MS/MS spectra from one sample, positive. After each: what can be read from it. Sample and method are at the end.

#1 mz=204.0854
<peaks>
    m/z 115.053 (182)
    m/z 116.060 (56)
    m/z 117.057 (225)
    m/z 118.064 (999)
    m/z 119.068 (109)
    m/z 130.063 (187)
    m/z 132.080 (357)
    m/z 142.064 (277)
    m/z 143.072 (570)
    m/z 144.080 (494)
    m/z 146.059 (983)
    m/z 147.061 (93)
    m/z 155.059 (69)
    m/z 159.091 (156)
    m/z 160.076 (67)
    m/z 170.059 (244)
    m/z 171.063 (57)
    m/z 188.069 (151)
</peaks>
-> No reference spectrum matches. No confident formula. Low-mass fragments fit 144.080 C10H10N+, 118.064 C8H8N+. RT 0.6 min.

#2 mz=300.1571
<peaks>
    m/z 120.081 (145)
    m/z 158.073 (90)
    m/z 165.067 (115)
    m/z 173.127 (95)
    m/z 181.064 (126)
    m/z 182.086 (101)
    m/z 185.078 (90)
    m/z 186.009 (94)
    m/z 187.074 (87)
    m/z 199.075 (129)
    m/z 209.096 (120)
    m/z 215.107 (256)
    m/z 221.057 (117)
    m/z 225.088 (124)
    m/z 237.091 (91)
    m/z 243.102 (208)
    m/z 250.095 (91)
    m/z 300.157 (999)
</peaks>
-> Assigned ions: 215.107 C14H15O2+, 199.075 C13H11O2+, 181.064 C13H9O+. Tentative composition C18H22NO3+. RT 1.2 min.

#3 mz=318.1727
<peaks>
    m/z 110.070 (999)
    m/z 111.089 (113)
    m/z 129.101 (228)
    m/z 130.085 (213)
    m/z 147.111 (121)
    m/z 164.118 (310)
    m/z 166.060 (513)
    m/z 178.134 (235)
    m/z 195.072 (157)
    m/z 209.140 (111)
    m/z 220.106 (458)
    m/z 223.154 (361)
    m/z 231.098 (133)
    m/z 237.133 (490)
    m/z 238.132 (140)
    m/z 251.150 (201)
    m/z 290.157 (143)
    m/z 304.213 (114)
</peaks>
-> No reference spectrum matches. No confident formula. Low-mass fragments fit 147.111 C6H15N2O2+. RT 1.5 min.

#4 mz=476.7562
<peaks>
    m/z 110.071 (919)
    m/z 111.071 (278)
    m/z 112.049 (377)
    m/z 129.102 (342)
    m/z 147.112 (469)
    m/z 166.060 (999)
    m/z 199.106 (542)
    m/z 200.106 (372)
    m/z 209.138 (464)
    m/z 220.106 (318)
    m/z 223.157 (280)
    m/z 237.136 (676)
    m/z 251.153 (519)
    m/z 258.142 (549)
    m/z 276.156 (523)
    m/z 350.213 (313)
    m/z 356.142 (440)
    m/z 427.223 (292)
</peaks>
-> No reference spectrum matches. No confident formula. Low-mass fragments fit 112.049 C4H6N3O+. RT 1.5 min.

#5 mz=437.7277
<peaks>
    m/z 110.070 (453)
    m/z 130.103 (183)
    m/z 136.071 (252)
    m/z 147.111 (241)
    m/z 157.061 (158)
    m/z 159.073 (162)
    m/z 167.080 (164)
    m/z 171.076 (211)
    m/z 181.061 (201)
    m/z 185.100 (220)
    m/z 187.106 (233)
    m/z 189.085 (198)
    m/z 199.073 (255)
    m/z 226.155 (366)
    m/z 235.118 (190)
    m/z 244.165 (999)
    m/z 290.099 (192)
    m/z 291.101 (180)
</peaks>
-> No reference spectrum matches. No confident formula. Low-mass fragments fit 147.111 C6H15N2O2+. RT 2.5 min.

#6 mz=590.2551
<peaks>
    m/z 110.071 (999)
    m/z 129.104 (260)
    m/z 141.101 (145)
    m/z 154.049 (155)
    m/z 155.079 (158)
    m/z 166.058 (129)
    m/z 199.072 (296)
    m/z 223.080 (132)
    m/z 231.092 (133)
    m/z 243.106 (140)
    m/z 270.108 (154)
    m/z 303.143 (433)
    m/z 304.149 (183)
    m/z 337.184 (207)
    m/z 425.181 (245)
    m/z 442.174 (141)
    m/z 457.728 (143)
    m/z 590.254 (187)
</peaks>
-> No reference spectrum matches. No confident formula. RT 2.7 min.

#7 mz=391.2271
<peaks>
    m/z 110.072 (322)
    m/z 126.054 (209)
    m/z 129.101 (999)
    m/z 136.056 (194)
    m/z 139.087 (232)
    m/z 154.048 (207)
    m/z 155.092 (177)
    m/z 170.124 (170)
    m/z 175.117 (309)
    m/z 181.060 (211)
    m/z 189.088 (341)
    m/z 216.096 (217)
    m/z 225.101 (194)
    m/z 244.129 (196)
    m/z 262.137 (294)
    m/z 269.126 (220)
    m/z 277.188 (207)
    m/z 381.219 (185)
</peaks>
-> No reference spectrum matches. No confident formula. RT 2.8 min.

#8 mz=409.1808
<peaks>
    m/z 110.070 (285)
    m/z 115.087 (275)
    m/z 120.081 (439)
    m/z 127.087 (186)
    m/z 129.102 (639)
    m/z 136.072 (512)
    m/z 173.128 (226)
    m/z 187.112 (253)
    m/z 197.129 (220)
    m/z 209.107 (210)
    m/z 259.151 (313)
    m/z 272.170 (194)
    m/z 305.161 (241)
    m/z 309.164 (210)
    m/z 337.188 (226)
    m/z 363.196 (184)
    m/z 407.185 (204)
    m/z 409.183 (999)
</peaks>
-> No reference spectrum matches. No confident formula. Low-mass fragments fit 127.087 C6H11N2O+. RT 2.9 min.

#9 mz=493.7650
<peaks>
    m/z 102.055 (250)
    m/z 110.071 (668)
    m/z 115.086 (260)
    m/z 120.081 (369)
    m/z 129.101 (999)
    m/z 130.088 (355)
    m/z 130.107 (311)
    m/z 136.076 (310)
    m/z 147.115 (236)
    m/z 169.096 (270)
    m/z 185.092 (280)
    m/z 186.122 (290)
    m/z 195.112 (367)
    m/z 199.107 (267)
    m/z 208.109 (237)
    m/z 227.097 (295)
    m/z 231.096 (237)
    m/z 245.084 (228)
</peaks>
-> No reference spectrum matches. No confident formula. Low-mass fragments fit 136.076 C8H10NO+, 115.086 C5H11N2O+, 102.055 C4H8NO2+. Commonly read as 136.076 (tyrosine immonium), though other structures fit. RT 2.9 min.

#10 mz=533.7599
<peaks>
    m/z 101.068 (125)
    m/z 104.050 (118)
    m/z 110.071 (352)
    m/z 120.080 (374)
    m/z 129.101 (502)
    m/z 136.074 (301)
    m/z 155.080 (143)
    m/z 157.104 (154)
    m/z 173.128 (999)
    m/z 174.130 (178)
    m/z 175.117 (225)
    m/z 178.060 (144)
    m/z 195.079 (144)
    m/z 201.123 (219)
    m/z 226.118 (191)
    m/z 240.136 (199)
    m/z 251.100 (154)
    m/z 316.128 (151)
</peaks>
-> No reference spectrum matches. No confident formula. RT 2.9 min.

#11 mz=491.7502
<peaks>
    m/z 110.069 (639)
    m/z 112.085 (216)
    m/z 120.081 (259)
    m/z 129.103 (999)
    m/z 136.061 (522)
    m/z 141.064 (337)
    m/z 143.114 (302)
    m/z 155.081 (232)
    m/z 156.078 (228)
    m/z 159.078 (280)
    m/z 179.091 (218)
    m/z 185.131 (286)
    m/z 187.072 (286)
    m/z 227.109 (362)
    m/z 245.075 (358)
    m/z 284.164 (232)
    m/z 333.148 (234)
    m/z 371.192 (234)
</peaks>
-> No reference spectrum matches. No confident formula. RT 3.1 min.

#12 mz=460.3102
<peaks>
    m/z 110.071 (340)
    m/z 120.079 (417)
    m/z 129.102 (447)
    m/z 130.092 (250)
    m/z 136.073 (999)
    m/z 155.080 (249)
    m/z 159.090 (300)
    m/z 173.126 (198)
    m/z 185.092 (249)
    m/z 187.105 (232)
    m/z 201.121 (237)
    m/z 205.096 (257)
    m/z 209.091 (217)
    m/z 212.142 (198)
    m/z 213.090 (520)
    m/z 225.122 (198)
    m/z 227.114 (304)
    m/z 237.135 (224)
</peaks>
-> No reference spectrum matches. No confident formula. RT 3.2 min.

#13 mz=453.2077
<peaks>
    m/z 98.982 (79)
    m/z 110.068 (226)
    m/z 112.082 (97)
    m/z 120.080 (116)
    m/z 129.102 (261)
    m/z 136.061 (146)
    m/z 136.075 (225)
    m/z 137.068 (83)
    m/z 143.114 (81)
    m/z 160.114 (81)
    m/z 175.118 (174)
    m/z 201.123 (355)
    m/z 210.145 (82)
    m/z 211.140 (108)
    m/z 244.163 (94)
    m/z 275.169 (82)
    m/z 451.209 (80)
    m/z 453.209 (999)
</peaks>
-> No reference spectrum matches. No confident formula. RT 3.3 min.

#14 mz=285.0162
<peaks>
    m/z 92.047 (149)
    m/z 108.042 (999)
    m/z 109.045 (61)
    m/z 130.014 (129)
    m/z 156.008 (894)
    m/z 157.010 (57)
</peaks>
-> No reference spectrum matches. Ranked ion formulas (unconfirmed): C10H9N2O6S+ (80% of fragment height). Top candidate: [M+H]+ of C10H8N2O6S. RT 3.5 min.

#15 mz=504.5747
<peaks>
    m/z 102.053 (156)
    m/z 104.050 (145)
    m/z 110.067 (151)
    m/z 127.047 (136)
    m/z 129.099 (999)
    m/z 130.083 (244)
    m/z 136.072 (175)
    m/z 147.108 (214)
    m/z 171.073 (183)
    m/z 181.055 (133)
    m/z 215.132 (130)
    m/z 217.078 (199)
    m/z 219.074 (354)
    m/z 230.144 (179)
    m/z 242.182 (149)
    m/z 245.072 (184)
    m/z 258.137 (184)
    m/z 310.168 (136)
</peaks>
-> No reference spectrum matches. No confident formula. Low-mass fragments fit 104.050 C7H6N+, 102.053 C4H8NO2+. RT 3.6 min.

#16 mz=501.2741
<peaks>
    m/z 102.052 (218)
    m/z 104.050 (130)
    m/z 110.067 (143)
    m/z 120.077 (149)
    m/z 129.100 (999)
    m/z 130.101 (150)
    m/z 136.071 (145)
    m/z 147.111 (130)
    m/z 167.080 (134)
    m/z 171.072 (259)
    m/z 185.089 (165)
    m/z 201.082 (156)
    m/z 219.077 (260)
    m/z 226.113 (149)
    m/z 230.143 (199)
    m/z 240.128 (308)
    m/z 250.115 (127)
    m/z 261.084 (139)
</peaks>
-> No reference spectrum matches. No confident formula. Low-mass fragments fit 147.111 C6H15N2O2+. RT 3.6 min.

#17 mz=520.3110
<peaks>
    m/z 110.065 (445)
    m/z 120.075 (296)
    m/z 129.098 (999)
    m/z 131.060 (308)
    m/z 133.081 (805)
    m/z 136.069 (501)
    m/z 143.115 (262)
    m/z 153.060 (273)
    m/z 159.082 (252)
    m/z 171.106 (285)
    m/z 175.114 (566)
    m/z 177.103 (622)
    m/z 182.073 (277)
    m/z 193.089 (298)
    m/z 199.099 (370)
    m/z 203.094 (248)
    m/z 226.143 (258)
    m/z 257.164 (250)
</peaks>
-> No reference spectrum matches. No confident formula. RT 3.6 min.

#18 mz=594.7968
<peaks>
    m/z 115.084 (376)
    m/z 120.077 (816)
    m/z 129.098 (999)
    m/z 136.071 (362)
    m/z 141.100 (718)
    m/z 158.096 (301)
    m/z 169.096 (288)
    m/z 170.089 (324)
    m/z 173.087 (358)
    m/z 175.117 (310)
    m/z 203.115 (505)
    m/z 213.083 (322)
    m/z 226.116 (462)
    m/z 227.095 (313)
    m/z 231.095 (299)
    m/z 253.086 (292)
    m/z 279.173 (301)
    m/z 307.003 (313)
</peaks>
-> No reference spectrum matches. No confident formula. Low-mass fragments fit 158.096 C11H12N+. RT 3.6 min.

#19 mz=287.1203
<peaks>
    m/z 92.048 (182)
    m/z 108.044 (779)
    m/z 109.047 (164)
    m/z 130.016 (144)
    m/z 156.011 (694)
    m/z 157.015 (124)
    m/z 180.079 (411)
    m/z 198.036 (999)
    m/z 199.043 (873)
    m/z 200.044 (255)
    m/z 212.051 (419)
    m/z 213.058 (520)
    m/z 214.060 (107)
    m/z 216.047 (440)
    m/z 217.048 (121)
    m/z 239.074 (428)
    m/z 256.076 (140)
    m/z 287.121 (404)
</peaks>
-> Assigned ions: 216.047 C12H10NOS+, 212.051 C13H10NS+, 198.036 C12H8NS+, 180.079 C13H10N+, 108.044 C6H6NO+, 92.048 C6H6N+. Tentative composition C16H19N2OS+. Estimated probability 0.59. RT 3.7 min.
Ranked candidates for C16H18N2OS [M+H]+: N-methyl-1-(5-oxophenothiazin-10-yl)propan-2-amine, CNC(C)CN1c2ccccc2S(=O)c2ccccc21: 45%; none of these: 55%

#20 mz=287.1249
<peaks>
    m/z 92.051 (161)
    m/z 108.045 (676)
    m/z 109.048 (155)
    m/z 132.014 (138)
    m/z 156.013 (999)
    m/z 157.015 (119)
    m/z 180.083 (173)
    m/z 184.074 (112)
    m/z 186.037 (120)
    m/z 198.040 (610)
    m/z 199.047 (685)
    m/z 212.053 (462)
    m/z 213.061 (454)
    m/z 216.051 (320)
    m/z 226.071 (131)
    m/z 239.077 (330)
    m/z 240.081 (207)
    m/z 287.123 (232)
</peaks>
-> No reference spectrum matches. No confident formula. RT 3.7 min.

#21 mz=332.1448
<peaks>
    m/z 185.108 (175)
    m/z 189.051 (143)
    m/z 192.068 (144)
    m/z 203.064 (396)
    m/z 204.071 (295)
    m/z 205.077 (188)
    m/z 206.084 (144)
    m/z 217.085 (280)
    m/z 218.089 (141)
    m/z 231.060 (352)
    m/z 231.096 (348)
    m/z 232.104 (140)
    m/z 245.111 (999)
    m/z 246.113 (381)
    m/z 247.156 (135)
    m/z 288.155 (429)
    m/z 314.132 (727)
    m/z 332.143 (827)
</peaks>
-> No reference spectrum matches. No confident formula. Neutral losses: H2O to 314.132, CO2 to 288.155. RT 3.7 min.

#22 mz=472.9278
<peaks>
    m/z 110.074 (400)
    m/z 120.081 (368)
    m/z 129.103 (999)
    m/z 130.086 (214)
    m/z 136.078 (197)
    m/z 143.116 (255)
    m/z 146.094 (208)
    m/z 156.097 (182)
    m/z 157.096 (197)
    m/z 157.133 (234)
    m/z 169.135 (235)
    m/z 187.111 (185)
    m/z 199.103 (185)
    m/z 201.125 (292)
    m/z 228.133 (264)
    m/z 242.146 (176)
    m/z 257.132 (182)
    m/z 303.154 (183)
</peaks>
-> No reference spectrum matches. No confident formula. RT 3.7 min.

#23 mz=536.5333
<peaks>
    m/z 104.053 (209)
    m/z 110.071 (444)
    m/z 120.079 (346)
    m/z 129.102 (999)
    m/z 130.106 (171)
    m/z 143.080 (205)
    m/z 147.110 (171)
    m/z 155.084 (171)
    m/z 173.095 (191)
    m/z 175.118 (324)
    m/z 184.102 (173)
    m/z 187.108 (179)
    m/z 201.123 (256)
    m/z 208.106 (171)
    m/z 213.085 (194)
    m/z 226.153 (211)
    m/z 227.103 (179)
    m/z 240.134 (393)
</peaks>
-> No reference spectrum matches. No confident formula. RT 3.9 min.

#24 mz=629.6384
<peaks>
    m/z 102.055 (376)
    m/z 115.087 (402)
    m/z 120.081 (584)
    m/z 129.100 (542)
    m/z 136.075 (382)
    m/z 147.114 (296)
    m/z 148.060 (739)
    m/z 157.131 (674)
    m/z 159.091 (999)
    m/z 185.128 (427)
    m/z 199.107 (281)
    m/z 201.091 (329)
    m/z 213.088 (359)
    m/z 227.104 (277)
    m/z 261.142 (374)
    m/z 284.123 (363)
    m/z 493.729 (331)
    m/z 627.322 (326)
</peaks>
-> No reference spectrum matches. No confident formula. Low-mass fragments fit 115.087 C5H11N2O+, 102.055 C4H8NO2+. RT 3.9 min.

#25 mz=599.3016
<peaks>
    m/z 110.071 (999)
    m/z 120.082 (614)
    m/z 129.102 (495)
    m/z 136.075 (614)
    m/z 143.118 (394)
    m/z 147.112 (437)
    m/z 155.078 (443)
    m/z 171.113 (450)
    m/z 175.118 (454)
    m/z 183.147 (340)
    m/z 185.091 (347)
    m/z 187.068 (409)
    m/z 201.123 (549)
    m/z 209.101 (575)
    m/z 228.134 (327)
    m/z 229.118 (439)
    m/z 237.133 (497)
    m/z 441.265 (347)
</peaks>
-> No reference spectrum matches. No confident formula. Low-mass fragments fit 143.118 C7H15N2O+. RT 3.9 min.

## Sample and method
Sample origin: Homo sapiens
Acquired on: maXis
Preparation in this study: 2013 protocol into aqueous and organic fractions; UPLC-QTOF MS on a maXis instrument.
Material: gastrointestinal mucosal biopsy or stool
Method: aqueous extract, maXis
Study: Human dataset
Tags: Human, Gastrointestinal tract
